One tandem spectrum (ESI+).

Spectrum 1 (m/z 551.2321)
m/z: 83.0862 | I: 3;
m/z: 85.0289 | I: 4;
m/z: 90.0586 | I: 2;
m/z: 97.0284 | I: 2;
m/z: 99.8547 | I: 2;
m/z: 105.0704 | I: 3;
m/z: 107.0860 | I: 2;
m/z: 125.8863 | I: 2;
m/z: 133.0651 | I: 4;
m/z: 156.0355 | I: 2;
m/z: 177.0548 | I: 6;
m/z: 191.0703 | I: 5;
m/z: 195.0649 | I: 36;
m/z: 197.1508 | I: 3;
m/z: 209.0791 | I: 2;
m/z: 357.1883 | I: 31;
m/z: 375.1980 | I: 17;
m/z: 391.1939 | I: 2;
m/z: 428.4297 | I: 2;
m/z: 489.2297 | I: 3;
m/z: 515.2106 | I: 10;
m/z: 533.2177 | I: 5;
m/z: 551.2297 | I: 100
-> By mass alone: 107.0860 C8H11+, 105.0704 C8H9+, 97.0284 C5H5O2+, 85.0289 C4H5O2+. Candidate ion formulas, none certain: C29H35N4O5S+ (score 0.10, explains 82%). tR 199 s.

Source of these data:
Organism: Stachytarpheta cayennensis
Mass spectrometer: Q Exactive
Preparation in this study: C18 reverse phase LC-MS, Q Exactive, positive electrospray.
Sample metadata: latitude and longitude as deposited: 21.59 N, 157.96 W; material: plant; method: C18 reverse phase, positive mode, Q Exactive; extract: methanol-water (4:1)
Project: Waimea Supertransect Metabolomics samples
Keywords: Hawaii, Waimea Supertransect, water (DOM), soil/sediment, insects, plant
